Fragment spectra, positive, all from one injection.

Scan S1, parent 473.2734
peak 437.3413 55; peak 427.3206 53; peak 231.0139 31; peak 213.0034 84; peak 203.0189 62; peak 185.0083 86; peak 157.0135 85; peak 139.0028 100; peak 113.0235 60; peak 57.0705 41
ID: Likely formula C24H40O9 ([M+H]+, ion C24H41O9+). (p = 0.81). Retention 5.0 min.

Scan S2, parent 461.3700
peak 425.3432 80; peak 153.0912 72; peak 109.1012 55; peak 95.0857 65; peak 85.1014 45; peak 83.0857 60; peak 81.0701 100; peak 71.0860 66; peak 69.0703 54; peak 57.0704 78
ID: Fragments with one fitting formula: 95.0857 C7H11+, 83.0857 C6H11+, 81.0701 C6H9+, 71.0860 C5H11+, 57.0704 C4H9+. No confident formula. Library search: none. Retention 5.0 min.

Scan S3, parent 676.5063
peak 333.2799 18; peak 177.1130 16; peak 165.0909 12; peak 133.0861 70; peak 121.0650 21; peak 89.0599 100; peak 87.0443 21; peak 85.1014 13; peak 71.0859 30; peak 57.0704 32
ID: Fragments with one fitting formula: 89.0599 C4H9O2+, 87.0443 C4H7O2+, 85.1014 C6H13+, 71.0859 C5H11+, 57.0704 C4H9+. Often a marker: 89.0599 (polyethylene glycol unit); isomers are possible. No confident formula. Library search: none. Retention 5.0 min.

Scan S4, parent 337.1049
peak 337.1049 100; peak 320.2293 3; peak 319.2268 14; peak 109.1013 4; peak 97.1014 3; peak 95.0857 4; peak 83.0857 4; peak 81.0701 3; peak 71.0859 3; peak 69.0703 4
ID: Likely formula C18H18O5 ([M+Na]+, ion C18H18NaO5+). (p = 0.73). Retention 5.0 min.

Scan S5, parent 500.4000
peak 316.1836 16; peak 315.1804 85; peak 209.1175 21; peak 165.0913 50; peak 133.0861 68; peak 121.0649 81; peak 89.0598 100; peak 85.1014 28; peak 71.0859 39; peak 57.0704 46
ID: Fragments with one fitting formula: 89.0598 C4H9O2+, 85.1014 C6H13+, 71.0859 C5H11+, 57.0704 C4H9+. Often a marker: 89.0598 (polyethylene glycol unit); isomers are possible. No confident formula. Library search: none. Retention 5.0 min.

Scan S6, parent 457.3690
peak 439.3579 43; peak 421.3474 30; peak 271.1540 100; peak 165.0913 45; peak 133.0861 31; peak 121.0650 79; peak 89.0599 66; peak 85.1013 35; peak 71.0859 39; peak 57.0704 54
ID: Neutral losses: H2O to 439.3579, 2 H2O to 421.3474. Tentative composition C30H49O3+. A better scan would help confirm this. (p = 0.70). Retention 5.0 min.

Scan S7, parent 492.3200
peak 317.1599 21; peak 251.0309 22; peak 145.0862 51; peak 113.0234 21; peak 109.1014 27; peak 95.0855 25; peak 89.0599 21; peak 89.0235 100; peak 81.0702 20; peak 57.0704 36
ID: Likely formula C24H42O9 ([M+NH4]+, ion C24H46NO9+). A better scan would help confirm this. (p = 0.73). Retention 5.0 min.

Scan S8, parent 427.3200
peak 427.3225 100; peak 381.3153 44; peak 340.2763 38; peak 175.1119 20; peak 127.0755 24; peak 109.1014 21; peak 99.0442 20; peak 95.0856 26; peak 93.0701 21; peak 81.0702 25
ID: Neutral losses: CH2O2 to 381.3153. Tentative composition C28H43O3+. A better scan would help confirm this. (p = 0.87). Retention 5.0 min.

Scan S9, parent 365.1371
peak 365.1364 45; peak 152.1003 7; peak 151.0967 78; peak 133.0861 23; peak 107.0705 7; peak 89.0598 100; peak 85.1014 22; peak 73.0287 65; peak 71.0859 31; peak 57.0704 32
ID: Tentative composition C20H22NaO5+. Another ion of the same compound would help confirm this. (p = 0.60). Retention 5.0 min.

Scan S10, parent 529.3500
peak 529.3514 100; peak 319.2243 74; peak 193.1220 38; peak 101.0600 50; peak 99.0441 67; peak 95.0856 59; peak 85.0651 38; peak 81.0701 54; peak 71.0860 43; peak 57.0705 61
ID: Likely formula C30H50O6 ([M+Na]+, ion C30H50NaO6+). (p = 0.89). Retention 5.0 min.

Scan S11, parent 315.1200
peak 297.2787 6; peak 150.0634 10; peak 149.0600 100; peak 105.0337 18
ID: Candidate ion formulas, none certain: C13H19N2O7+ (88% of fragment height). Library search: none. Retention 5.0 min.

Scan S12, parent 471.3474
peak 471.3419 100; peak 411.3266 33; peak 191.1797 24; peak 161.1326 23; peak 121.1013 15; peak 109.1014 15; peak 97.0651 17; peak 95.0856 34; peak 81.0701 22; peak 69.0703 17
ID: Neutral losses: C2H4O2 to 411.3266. Fragments with one fitting formula: 161.1326 C12H17+, 109.1014 C8H13+, 95.0856 C7H11+, 81.0701 C6H9+, 69.0703 C5H9+. No confident formula. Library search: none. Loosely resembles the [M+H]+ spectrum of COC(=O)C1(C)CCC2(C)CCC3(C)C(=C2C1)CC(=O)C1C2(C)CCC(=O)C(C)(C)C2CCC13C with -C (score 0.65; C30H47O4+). Retention 5.0 min.

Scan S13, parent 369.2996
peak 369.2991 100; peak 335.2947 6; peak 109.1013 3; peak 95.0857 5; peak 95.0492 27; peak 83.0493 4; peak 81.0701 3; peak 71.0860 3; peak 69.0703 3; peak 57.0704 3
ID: Tentatively 2-[2-(2-tetradecoxyethoxy)ethoxy]ethanol, CCCCCCCCCCCCCCOCCOCCOCCO or a related isomer (C20H42O4, [M+Na]+). Another ion of the same compound would help confirm this. (p = 0.61). Retention 5.0 min.

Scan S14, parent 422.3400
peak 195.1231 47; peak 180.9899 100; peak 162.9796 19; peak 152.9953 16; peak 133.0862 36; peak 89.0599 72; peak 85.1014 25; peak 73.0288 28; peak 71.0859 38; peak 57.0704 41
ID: Fragments with one fitting formula: 89.0599 C4H9O2+, 85.1014 C6H13+, 73.0288 C3H5O2+, 71.0859 C5H11+, 57.0704 C4H9+. Often a marker: 89.0599 (polyethylene glycol unit); isomers are possible. No confident formula. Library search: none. Retention 5.0 min.

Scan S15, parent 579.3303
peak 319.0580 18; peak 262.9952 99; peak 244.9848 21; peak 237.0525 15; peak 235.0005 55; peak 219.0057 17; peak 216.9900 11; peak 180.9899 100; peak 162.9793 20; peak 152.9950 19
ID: Tentative composition C28H52O10P+. (p = 0.67). Retention 5.0 min.

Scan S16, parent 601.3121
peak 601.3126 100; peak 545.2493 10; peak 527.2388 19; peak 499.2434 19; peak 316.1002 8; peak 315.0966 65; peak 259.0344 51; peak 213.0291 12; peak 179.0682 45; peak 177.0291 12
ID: Neutral losses: C4H8 to 545.2493. Likely formula C28H51O10P ([M+Na]+, ion C28H51NaO10P+). (p = 0.84). Retention 5.0 min.

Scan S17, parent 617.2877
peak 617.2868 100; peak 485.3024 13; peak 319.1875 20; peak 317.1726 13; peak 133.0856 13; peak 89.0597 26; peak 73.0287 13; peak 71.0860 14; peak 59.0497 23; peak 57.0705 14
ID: Tentative composition C28H51KO10P+. Another ion of the same compound would help confirm this. (p = 0.53). Retention 5.0 min.

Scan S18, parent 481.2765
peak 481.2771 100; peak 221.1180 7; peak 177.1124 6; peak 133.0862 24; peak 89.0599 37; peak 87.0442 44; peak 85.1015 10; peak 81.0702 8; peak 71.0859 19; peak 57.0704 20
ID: Likely formula C24H42O8 ([M+Na]+, ion C24H42NaO8+). Class: Carboxylic acids and derivatives. Another ion of the same compound would help confirm this. (p = 0.90). Retention 5.1 min.

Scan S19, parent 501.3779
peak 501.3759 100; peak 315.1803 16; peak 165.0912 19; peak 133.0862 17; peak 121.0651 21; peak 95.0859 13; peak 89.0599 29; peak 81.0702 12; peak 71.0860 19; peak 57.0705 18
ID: Tentatively 3,6,9,12,15,18-Hexaoxadotriacontan-1-ol, CCCCCCCCCCCCCCOCCOCCOCCOCCOCCOCCO or a related isomer (C26H54O7, [M+Na]+). Another ion of the same compound would help confirm this. (p = 0.55). Retention 5.1 min.

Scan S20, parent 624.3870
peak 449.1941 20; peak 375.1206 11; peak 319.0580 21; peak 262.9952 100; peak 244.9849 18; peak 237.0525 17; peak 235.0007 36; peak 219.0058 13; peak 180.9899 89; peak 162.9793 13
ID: Tentative composition C30H59NO10P+. (p = 0.67). Retention 5.1 min.

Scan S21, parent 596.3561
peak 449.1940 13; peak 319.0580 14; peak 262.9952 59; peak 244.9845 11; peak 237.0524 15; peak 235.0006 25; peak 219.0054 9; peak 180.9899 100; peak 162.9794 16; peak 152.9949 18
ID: Likely formula C28H51O10P ([M+NH4]+, ion C28H55NO10P+). (p = 0.79). Retention 5.1 min.
Candidates for C28H51O10P [M+NH4]+, with the chance of each: CCCCOC(=O)CC(C(=O)OCCCC)P(=O)(OCCCC)C(CC(=O)OCCCC)C(=O)OCCCC (in silico) (16%); something else (84%)

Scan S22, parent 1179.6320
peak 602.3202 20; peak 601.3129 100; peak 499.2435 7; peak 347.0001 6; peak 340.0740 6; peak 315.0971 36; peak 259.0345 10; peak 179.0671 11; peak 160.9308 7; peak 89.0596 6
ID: Tentative composition C56H102NaO20P2+. Another ion of the same compound would help confirm this. Some main peaks are unassigned, so the spectrum may be mixed. Retention 5.1 min.

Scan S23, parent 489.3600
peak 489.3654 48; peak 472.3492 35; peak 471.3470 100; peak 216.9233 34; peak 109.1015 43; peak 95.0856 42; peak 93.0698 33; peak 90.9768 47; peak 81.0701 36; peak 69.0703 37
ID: Likely formula C30H48O5 ([M+H]+, ion C30H49O5+). A better scan would help confirm this. (p = 0.78). Retention 5.1 min.

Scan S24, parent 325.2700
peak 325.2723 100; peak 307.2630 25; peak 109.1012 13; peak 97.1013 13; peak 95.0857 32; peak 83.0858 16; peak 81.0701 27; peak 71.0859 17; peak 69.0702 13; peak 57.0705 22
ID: Fragments with one fitting formula: 95.0857 C7H11+, 83.0858 C6H11+, 81.0701 C6H9+, 71.0859 C5H11+, 57.0705 C4H9+. No confident formula. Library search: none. Retention 5.1 min.

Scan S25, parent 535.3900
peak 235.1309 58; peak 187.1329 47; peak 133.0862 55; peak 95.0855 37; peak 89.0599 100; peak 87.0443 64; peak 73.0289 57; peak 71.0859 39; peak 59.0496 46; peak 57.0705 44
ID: Fragments with one fitting formula: 89.0599 C4H9O2+, 87.0443 C4H7O2+, 73.0289 C3H5O2+, 59.0496 C3H7O+, 57.0705 C4H9+. Often a marker: 89.0599 (polyethylene glycol unit); isomers are possible. No confident formula. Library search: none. Retention 5.1 min.

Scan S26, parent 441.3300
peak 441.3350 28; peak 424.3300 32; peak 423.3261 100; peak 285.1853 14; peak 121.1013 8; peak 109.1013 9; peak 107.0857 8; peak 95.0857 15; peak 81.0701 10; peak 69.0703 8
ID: Fragments with one fitting formula: 109.1013 C8H13+, 107.0857 C8H11+, 95.0857 C7H11+, 81.0701 C6H9+, 69.0703 C5H9+. No confident formula. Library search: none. Retention 5.1 min.

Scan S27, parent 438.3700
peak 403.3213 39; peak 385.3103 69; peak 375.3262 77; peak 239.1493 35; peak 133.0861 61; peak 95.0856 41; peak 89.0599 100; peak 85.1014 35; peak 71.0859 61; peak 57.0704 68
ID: Fragments with one fitting formula: 95.0856 C7H11+, 89.0599 C4H9O2+, 85.1014 C6H13+, 71.0859 C5H11+, 57.0704 C4H9+. Often a marker: 89.0599 (polyethylene glycol unit); isomers are possible. No confident formula. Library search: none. Retention 5.1 min.

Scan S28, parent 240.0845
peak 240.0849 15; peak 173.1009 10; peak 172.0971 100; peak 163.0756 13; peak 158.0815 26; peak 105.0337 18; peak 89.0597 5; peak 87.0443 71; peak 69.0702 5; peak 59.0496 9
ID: Fragments with one fitting formula: 89.0597 C4H9O2+, 87.0443 C4H7O2+, 69.0702 C5H9+, 59.0496 C3H7O+. No confident formula. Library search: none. Retention 5.1 min.

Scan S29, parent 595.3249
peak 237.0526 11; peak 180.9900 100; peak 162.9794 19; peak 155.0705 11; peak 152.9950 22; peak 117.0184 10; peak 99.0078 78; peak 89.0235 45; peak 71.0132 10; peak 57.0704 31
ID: Tentative composition C28H52O11P+. (p = 0.65). Retention 5.1 min.

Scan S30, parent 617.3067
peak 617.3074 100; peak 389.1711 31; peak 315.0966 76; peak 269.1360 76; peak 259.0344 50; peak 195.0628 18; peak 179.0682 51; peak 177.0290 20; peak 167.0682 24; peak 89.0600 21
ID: Fragments with one fitting formula: 89.0600 C4H9O2+. Often a marker: 89.0600 (polyethylene glycol unit); isomers are possible. No confident formula. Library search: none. Retention 5.1 min.

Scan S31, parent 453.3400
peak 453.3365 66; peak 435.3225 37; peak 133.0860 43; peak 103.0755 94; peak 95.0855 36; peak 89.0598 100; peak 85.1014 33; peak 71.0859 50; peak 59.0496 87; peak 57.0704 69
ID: Tentative composition C30H45O3+. The call may need more than this one scan. (p = 0.54). Retention 5.1 min.

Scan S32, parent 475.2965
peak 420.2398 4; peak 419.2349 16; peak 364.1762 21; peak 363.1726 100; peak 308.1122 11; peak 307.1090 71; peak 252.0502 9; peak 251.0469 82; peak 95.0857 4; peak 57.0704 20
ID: Neutral losses: C4H8 to 419.2349. Likely formula C28H43O4P ([M+H]+, ion C28H44O4P+). (p = 0.89). Retention 5.1 min.
Candidates for C28H43O4P [M+H]+, with the chance of each: bis(2,4-ditert-butylphenyl) hydrogen phosphate, CC(C)(C)c1ccc(OP(=O)(O)Oc2ccc(C(C)(C)C)cc2C(C)(C)C)c(C(C)(C)C)c1 (30%); bis(2,6-ditert-butylphenyl) hydrogen phosphate, CC(C)(C)c1cccc(C(C)(C)C)c1OP(=O)(O)Oc1c(C(C)(C)C)cccc1C(C)(C)C (7%); CC(C)(C)CC(C)(C)c1ccc(OP(=O)(O)Oc2ccc(C(C)(C)CC(C)(C)C)cc2)cc1 (4%); bis(3,5-ditert-butylphenyl) hydrogen phosphate, CC(C)(C)c1cc(OP(=O)(O)Oc2cc(C(C)(C)C)cc(C(C)(C)C)c2)cc(C(C)(C)C)c1 (3%); something else (56%)

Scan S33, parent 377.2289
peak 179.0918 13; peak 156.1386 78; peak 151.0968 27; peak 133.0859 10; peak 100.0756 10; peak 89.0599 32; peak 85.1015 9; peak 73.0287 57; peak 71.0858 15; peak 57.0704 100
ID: Tentative composition C29H29+. May be an in-source fragment. Some main peaks are unassigned, so the spectrum may be mixed. Retention 5.1 min.

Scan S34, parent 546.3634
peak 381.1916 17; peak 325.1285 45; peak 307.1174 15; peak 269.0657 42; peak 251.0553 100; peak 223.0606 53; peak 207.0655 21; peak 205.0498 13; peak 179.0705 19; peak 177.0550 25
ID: Likely formula C28H48O9 ([M+NH4]+, ion C28H52NO9+). (p = 0.88). Retention 5.1 min.

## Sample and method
Organism or sample type: Homo sapiens
Mass spectrometer: Q Exactive
Time: day 3
Method: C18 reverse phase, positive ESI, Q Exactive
Material: arm skin swab
Extract: ethanol-water (9:1)
Keywords: SEED, untargeted metabolomics, fecal
Accession: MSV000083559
